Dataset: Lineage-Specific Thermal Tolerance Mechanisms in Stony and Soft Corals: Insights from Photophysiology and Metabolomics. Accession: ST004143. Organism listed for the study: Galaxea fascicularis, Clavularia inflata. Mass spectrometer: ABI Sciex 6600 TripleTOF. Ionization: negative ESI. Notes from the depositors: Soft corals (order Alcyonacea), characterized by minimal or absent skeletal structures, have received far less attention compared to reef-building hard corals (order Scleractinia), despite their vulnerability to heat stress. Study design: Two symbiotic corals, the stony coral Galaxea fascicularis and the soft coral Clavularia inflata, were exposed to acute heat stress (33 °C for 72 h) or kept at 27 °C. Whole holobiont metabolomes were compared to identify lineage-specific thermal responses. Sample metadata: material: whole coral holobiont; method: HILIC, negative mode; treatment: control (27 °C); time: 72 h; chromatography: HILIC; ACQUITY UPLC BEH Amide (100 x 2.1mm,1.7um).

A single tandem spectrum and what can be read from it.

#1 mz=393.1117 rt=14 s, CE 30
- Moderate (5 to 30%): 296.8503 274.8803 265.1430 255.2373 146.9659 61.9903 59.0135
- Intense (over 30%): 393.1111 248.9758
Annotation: By mass alone: 59.0135 C2H3O2-. Candidate ion formulas, none certain: C19H19F2N2O3S- (70% of fragment height). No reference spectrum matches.
